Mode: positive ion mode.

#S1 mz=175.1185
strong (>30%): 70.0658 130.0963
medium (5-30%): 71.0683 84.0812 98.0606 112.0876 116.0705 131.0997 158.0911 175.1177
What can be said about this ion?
Fragment formulas: 130.0963 C5H12N3O+, 84.0812 C5H10N+, 70.0658 C4H8N+. Likely Arginine, NC(N)=NCCCC(N)C(=O)O (C6H14N4O2, [M+H]+). Class: Carboxylic acids and derivatives. Elutes at 0.2 min.
Ranked candidates for C6H14N4O2 [M+H]+: Arginine, NC(N)=NCCCC(N)C(=O)O: 84%; something else: 16%

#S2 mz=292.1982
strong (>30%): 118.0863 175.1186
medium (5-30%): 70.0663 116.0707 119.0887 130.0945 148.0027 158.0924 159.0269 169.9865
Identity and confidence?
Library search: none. Formula candidates: C11H26N5O4+ 0.31. Fragments with one fitting formula: 158.0924 C6H12N3O2+, 118.0863 C5H12NO2+, 116.0707 C5H10NO2+. Elutes at 0.2 min.

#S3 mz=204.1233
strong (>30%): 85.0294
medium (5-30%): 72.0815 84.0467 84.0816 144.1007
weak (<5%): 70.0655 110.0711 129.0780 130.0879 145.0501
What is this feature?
Composition C9H18NO4+; not identified further. A better scan would help confirm this. Elutes at 0.3 min.

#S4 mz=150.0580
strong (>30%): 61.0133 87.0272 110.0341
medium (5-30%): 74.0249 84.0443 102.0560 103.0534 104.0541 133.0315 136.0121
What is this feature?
Best ion formula, uncertain: C5H12NO2S+. A better scan would help confirm this. Some main peaks are unassigned, so the spectrum may be mixed. Elutes at 0.3 min.

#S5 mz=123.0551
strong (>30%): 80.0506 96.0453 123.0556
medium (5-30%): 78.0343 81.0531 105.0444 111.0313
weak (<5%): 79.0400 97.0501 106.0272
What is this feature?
Best ion formula, uncertain: C6H7N2O+. A better scan would help confirm this. Elutes at 0.3 min.

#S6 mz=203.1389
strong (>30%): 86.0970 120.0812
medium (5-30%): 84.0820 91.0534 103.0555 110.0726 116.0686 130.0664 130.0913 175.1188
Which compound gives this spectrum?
C9H19N2O3+; most likely C9H18N2O3 as [M+H]+. No structure assigned. Class: Carboxylic acids and derivatives. Elutes at 0.4 min.

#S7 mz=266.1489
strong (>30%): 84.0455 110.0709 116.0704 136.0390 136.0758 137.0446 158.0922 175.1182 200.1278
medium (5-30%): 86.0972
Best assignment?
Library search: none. No formula scored well. Fragments with one fitting formula: 158.0922 C6H12N3O2+, 136.0758 C8H10NO+, 116.0704 C5H10NO2+, 110.0709 C5H8N3+. Commonly read as 136.0758 (tyrosine immonium), 110.0709 (histidine immonium), though other structures fit. Elutes at 0.4 min.

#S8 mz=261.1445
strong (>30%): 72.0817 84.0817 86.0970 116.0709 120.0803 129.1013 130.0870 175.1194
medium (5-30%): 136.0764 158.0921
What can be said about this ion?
C11H21N2O5+; most likely C11H20N2O5 as [M+H]+. No structure assigned. Class: Carboxylic acids and derivatives. A better scan would help confirm this. Elutes at 0.4 min.

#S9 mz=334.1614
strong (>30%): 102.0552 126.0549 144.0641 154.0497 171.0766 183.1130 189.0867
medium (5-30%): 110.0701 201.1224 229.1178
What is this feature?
Assigned ions: 189.0867 C7H13N2O4+, 171.0766 C7H11N2O3+, 126.0549 C6H8NO2+. [M+H]+ of C13H23N3O7; a weak lead is Ser-Glu-Val, CC(C)C(NC(=O)C(CCC(=O)O)NC(=O)C(N)CO)C(=O)O or something close to it. Elutes at 0.4 min.
Ranked candidates for C13H23N3O7 [M+H]+: Ser-Glu-Val, CC(C)C(NC(=O)C(CCC(=O)O)NC(=O)C(N)CO)C(=O)O: 57%; Glu-Ser-Val, CC(C)C(NC(=O)C(CO)NC(=O)C(N)CCC(=O)O)C(=O)O: 4%; something else: 39%

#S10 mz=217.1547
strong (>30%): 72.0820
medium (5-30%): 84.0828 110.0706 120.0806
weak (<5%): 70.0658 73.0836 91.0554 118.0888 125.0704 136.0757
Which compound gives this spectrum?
Composition C10H21N2O3+; not identified further. A better scan would help confirm this. Elutes at 0.4 min.

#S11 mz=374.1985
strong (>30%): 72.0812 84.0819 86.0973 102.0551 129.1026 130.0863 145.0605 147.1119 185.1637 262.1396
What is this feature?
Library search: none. No formula scored well. Fragments with one fitting formula: 147.1119 C6H15N2O2+, 145.0605 C5H9N2O3+, 130.0863 C6H12NO2+, 102.0551 C4H8NO2+, 72.0812 C4H10N+. Elutes at 0.5 min.

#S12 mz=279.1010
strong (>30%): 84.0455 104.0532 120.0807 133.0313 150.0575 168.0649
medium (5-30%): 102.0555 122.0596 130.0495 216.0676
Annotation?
Likely gamma-Glutamylmethionine, CSCCC(NC(=O)CCC(N)C(=O)O)C(=O)O (C10H18N2O5S, [M+H]+). Class: Carboxylic acids and derivatives. Elutes at 0.5 min.
Ranked candidates for C10H18N2O5S [M+H]+: gamma-Glutamylmethionine, CSCCC(NC(=O)CCC(N)C(=O)O)C(=O)O: 78%; something else: 22%

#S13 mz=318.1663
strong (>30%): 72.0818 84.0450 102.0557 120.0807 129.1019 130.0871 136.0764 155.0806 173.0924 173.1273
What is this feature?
Best ion formula, uncertain: C13H24N3O6+. A better scan would help confirm this. Elutes at 0.5 min.

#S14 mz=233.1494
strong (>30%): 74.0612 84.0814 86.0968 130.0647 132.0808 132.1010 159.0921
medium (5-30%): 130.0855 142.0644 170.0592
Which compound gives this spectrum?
Main product ions: 132.0808 C9H10N+, 130.0647 C9H8N+, 86.0968 C5H12N+, 84.0814 C5H10N+. C10H21N2O4+; most likely C10H20N2O4 as [M+H]+. No structure assigned. Class: Carboxylic acids and derivatives. Elutes at 0.6 min.

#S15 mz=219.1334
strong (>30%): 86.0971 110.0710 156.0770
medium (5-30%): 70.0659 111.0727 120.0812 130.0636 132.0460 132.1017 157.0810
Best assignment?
Fragment formulas: 132.1017 C6H14NO2+, 86.0971 C5H12N+, 70.0659 C4H8N+. Best ion formula, uncertain: C9H19N2O4+. Class: Carboxylic acids and derivatives. Elutes at 0.6 min.

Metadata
Sample origin: Mus musculus
Acquired on: impact
Preparation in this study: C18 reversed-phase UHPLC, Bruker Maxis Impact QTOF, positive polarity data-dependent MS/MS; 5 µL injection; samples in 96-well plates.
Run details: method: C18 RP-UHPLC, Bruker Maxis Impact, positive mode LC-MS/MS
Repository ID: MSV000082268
